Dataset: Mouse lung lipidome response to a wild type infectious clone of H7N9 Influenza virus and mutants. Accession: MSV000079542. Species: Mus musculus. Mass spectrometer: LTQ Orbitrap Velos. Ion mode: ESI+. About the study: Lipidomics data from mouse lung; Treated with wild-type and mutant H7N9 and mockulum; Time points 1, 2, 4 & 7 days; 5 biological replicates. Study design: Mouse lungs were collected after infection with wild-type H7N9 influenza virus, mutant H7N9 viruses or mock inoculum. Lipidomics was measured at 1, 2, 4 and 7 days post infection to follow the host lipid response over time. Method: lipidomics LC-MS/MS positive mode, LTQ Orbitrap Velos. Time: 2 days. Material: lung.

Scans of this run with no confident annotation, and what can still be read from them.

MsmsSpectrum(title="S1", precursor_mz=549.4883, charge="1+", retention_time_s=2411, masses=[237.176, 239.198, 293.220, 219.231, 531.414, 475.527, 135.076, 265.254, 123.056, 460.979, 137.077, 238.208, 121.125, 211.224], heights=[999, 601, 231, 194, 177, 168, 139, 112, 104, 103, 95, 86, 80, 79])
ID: The ion is C35H65O4+. A better scan would help confirm this.

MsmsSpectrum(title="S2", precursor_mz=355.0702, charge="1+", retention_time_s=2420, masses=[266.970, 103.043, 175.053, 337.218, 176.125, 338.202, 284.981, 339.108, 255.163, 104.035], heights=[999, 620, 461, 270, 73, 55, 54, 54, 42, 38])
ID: Reads as siloxane background ion. A better scan would help confirm this.

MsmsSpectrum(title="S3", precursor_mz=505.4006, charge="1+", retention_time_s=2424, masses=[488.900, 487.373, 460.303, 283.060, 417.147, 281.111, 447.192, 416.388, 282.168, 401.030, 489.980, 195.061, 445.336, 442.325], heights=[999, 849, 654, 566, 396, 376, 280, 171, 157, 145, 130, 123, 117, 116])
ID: Tentative composition C30H53N2O4+. A better scan would help confirm this. Much of the strong signal is not assigned to this ion.

MsmsSpectrum(title="S4", precursor_mz=766.5594, charge="1+", retention_time_s=2428, masses=[549.488, 198.974, 311.258, 184.074, 313.274, 237.222, 95.086, 239.237, 109.101, 123.117, 135.117, 216.985, 219.211, 121.101], heights=[999, 329, 81, 76, 66, 63, 43, 39, 35, 30, 23, 22, 20, 20], ann=["C35H65O4+", "", "C19H35O3+", "C5H15NO4P+", "C19H37O3+", "C16H29O+", "C7H11+", "", "", "", "", "", "", ""])
ID: Tentative composition C40H81NO10P+.

MsmsSpectrum(title="S5", precursor_mz=795.5173, charge="1+", retention_time_s=2431, masses=[313.274, 311.237, 367.262, 623.505, 459.249, 293.226, 457.232, 269.227, 184.073, 385.274, 795.508, 641.511, 283.242, 213.164], heights=[999, 763, 714, 420, 305, 272, 258, 212, 178, 169, 123, 122, 100, 85], ann=["C19H37O3+", "C22H31O+", "", "", "", "C22H29+", "", "C20H29+", "C9H12O4+•", "C25H37O3+", "", "", "C21H31+", "C16H21+"])
ID: Ion C44H76O10P+, likely [M+H-H2O]+ of C44H77O11P; structure open. Class: Glycerophospholipids.

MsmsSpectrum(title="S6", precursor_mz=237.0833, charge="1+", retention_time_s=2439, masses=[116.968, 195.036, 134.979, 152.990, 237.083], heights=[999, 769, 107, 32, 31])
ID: Likely calcium adduct ion: CaC8H21O3S+.

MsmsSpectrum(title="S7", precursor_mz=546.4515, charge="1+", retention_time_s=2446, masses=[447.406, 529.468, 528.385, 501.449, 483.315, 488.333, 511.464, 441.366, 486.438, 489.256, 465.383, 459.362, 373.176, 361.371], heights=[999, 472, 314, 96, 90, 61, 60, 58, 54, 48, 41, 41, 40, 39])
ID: Tentative composition C34H60NO4+.

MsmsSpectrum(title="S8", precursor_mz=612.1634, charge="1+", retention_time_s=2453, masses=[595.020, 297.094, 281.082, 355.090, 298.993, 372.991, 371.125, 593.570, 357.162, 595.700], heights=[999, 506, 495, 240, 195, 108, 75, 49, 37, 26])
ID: Reads as siloxane background ion. A better scan would help confirm this.

MsmsSpectrum(title="S9", precursor_mz=840.5740, charge="1+", retention_time_s=2456, masses=[198.974, 95.086, 91.054, 313.274, 623.504, 119.086, 131.086, 109.101, 373.212, 93.070, 105.070, 184.073, 133.101, 216.985], heights=[999, 130, 116, 115, 110, 96, 96, 94, 87, 84, 73, 69, 66, 60], ann=["", "C7H11+", "C7H7+", "C19H37O3+", "", "C9H11+", "C10H11+", "C8H13+", "", "C7H9+", "C8H9+", "C5H15NO4P+", "C10H13+", ""])
ID: Tentative composition C46H83NO10P+.

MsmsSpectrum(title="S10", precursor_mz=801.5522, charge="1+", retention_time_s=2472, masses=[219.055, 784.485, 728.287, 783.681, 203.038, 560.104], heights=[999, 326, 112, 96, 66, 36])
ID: Ion C48H73N4O6+, likely [M+NH4]+ of C48H69N3O6; structure open. Another ion of the same compound would help confirm this.

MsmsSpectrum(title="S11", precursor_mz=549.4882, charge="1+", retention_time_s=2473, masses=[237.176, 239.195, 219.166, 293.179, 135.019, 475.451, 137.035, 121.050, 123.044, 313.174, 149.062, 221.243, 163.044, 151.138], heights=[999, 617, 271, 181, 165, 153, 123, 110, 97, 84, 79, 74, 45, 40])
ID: The ion is C35H65O4+. A better scan would help confirm this.

MsmsSpectrum(title="S12", precursor_mz=806.5100, charge="1+", retention_time_s=2487, masses=[588.360, 370.124, 589.347, 241.071, 371.090, 621.642], heights=[999, 577, 173, 79, 58, 22], ann=["C37H47N3NaO2+", "C27H16NO+", "C33H48N3NaO5+•", "C11H13O6+", "C21H16NaO5+", ""])
ID: Ion C48H69N3NaO6+, likely [M+Na]+ of C48H69N3O6; structure open. Class: Benzene and substituted derivatives. A better scan would help confirm this.
Ranked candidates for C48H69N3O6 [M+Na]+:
- Irganox 3114, CC(C)(C)c1cc(Cn2c(=O)n(Cc3cc(C(C)(C)C)c(O)c(C(C)(C)C)c3)c(=O)n(Cc3cc(C(C)(C)C)c(O)c(C(C)(C)C)c3)c2=O)cc(C(C)(C)C)c1O 0.30
- not listed 0.70

MsmsSpectrum(title="S13", precursor_mz=784.5259, charge="1+", retention_time_s=2488, masses=[599.519, 183.994, 766.628, 725.645, 437.398, 769.522, 767.502, 643.572, 219.157, 207.953, 726.834, 697.520, 436.467, 566.435], heights=[999, 390, 203, 123, 114, 86, 80, 70, 68, 67, 62, 59, 52, 50], ann=["C43H67O+ (loss of C5H3N3O5)", "", "", "", "", "", "C48H67N2O6+ (loss of NH3)", "", "", "", "", "C47H69O4+ (loss of CHN3O2)", "", ""])
ID: Ion C48H70N3O6+, likely [M+H]+ of C48H69N3O6; structure open. Another ion of the same compound would help confirm this.

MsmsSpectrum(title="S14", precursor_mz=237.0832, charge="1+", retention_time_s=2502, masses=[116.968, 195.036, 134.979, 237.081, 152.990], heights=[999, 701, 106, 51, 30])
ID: Likely calcium adduct ion: CaC8H21O3S+.

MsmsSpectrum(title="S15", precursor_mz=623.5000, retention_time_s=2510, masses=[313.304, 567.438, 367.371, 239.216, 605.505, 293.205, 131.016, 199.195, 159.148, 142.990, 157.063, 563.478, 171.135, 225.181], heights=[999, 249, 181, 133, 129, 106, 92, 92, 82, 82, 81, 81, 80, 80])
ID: The ion is C41H67O4+. A better scan would help confirm this. Much of the strong signal is not assigned to this ion.
